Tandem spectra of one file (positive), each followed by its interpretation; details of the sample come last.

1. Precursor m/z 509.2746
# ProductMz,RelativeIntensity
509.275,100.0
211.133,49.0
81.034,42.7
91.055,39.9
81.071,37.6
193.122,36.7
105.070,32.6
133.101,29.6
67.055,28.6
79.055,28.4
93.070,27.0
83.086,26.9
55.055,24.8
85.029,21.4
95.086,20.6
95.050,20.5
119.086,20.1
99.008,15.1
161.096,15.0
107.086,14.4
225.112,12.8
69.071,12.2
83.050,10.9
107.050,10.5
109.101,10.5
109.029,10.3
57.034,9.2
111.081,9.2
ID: Ion formula probably C27H41O9+. (p = 0.79). Energy setting: 27.5.
Peak formulas, by exact mass: 55.055 C4H7+; 57.034 C3H5O+; 67.055 C5H7+; 69.071 C5H9+; 79.055 C6H7+; 81.034 C5H5O+; 81.071 C6H9+; 83.050 C5H7O+; 83.086 C6H11+; 85.029 C4H5O2+; 91.055 C7H7+; 93.070 C7H9+; 95.050 C6H7O+; 95.086 C7H11+; 99.008 C4H3O3+; 105.070 C8H9+; 107.050 C7H7O+; 107.086 C8H11+; 109.029 C6H5O2+; 109.101 C8H13+; 111.081 C7H11O+; 119.086 C9H11+; 133.101 C10H13+; 161.096 C11H13O+; 193.122 C12H17O2+; 211.133 C12H19O3+; 225.112 C12H17O4+; 509.275 precursor

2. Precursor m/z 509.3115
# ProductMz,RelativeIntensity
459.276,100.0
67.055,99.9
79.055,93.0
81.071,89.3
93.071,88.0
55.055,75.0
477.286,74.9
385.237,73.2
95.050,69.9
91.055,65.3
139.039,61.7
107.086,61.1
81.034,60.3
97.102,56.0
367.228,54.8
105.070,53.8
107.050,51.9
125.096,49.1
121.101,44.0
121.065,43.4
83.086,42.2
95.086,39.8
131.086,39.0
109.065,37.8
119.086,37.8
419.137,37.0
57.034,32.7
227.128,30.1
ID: Ion formula probably C28H45O8+. (p = 0.78). Energy setting: 27.5.
Peak formulas, by exact mass: 55.055 C4H7+; 57.034 C3H5O+; 67.055 C5H7+; 79.055 C6H7+; 81.034 C5H5O+; 81.071 C6H9+; 83.086 C6H11+; 91.055 C7H7+; 93.071 C7H9+; 95.050 C6H7O+; 95.086 C7H11+; 97.102 C7H13+; 105.070 C8H9+; 107.050 C7H7O+; 107.086 C8H11+; 109.065 C7H9O+; 119.086 C9H11+; 121.065 C8H9O+; 121.101 C9H13+; 125.096 C8H13O+; 131.086 C10H11+; 139.039 C7H7O3+; 227.128 C12H19O4+; 459.276 C27H39O6+ (loss of CH6O2); 477.286 C27H41O7+ (loss of CH4O)

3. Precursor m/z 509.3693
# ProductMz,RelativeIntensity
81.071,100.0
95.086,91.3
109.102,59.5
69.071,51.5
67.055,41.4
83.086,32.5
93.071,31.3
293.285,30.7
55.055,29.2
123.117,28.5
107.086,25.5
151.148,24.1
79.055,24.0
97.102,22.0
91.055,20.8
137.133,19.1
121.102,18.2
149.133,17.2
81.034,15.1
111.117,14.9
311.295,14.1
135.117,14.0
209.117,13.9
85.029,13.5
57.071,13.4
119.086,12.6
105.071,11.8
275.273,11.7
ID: Ion formula probably C26H53O9+. (p = 0.58). Energy setting: 27.5.
Peak formulas, by exact mass: 55.055 C4H7+; 57.071 C4H9+; 67.055 C5H7+; 69.071 C5H9+; 79.055 C6H7+; 81.034 C5H5O+; 81.071 C6H9+; 83.086 C6H11+; 85.029 C4H5O2+; 91.055 C7H7+; 93.071 C7H9+; 95.086 C7H11+; 97.102 C7H13+; 105.071 C8H9+; 107.086 C8H11+; 109.102 C8H13+; 111.117 C8H15+; 119.086 C9H11+; 121.102 C9H13+; 123.117 C9H15+; 135.117 C10H15+; 137.133 C10H17+; 149.133 C11H17+; 151.148 C11H19+; 209.117 C12H17O3+; 275.273 C20H35+; 311.295 C20H39O2+

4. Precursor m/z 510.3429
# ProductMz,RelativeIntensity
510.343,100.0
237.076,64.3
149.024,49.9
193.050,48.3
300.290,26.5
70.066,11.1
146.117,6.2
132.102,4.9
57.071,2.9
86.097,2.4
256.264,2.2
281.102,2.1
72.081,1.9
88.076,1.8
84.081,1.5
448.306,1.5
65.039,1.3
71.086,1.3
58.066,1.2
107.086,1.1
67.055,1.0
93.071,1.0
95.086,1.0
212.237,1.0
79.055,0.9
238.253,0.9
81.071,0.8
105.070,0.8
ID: Ion formula probably C28H48NO7+. (p = 0.64). Energy setting: 27.5.
Candidates for C28H47NO7 [M+H]+, with the chance of each: 17% CCCCCCCCCCCCN(CCOCCO)CCOC(=O)c1ccc(C(=O)OCCO)cc1 (in silico); 83% not listed
Peak formulas, by exact mass: 57.071 C4H9+; 70.066 C4H8N+; 132.102 C6H14NO2+; 146.117 C7H16NO2+; 149.024 C8H5O3+; 193.050 C10H9O4+; 237.076 C12H13O5+; 300.290 C18H38NO2+; 510.343 precursor

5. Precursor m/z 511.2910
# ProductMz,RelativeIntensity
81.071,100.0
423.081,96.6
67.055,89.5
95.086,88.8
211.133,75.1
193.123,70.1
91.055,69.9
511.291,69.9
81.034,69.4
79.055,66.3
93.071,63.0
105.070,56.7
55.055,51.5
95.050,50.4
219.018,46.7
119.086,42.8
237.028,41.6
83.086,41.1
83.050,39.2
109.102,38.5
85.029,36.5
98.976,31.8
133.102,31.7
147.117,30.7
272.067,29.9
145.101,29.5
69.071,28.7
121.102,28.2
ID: Ion formula probably C27H43O9+. (p = 0.61). Energy setting: 27.5.
Peak formulas, by exact mass: 55.055 C4H7+; 67.055 C5H7+; 69.071 C5H9+; 79.055 C6H7+; 81.034 C5H5O+; 81.071 C6H9+; 83.050 C5H7O+; 83.086 C6H11+; 85.029 C4H5O2+; 91.055 C7H7+; 93.071 C7H9+; 95.050 C6H7O+; 95.086 C7H11+; 105.070 C8H9+; 109.102 C8H13+; 119.086 C9H11+; 121.102 C9H13+; 133.102 C10H13+; 145.101 C11H13+; 147.117 C11H15+; 193.123 C12H17O2+; 211.133 C12H19O3+; 511.291 precursor

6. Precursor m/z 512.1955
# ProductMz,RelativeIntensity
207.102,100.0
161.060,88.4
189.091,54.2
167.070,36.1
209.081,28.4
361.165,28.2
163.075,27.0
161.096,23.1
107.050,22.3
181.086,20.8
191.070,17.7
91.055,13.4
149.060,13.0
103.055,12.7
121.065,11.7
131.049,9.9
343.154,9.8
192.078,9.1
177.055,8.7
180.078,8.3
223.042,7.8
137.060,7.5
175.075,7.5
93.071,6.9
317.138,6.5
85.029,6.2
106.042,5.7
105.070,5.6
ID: Ion formula probably C24H34NO9S+. (p = 0.79). Energy setting: 27.5.
Peak formulas, by exact mass: 85.029 C4H5O2+; 91.055 C7H7+; 93.071 C7H9+; 103.055 C8H7+; 105.070 C8H9+; 107.050 C7H7O+; 121.065 C8H9O+; 131.049 C9H7O+; 137.060 C8H9O2+; 149.060 C9H9O2+; 161.060 C10H9O2+; 161.096 C11H13O+; 163.075 C10H11O2+; 167.070 C9H11O3+; 175.075 C11H11O2+; 177.055 C10H9O3+; 181.086 C10H13O3+; 189.091 C12H13O2+; 191.070 C11H11O3+; 207.102 C12H15O3+; 209.081 C11H13O4+; 223.042 C11H11O3S+; 317.138 C18H21O5+; 343.154 C20H23O5+; 361.165 C20H25O6+

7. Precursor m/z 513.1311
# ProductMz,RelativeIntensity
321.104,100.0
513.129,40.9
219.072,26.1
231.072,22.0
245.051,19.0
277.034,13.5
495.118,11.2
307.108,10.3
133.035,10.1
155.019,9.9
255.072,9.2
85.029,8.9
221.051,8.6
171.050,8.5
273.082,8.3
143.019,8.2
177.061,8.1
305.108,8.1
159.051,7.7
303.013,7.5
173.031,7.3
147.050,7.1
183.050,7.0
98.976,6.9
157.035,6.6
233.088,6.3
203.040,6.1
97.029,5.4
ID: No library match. Formula: undetermined. Low-mass fragments fit 97.029 C5H5O2+, 85.029 C4H5O2+. Energy setting: 27.5.

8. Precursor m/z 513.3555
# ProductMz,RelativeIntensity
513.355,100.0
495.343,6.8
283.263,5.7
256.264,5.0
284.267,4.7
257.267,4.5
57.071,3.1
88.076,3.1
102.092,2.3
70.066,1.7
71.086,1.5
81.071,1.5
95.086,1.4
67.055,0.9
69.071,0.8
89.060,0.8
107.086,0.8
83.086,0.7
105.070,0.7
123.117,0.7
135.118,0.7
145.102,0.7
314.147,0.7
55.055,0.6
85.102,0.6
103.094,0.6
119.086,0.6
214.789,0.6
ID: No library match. Tentative formulas, best first: C27H49N2O7+ (score 0.21, explains 71%). Low-mass fragments fit 145.102 C11H13+, 135.118 C10H15+, 123.117 C9H15+, 119.086 C9H11+, 107.086 C8H11+, 105.070 C8H9+, 102.092 C5H12NO+, 95.086 C7H11+, 89.060 C4H9O2+, 88.076 C4H10NO+, 85.102 C6H13+, 83.086 C6H11+, 81.071 C6H9+, 70.066 C4H8N+, 67.055 C5H7+. Possible markers: 70.066 (proline immonium). Energy setting: 27.5.

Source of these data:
Organism listed for the study: Camellia sinensis
Instrument: Q Exactive
Data set: Reference metabolome of Camellia sinensis, several tissues, redundant spectra removed
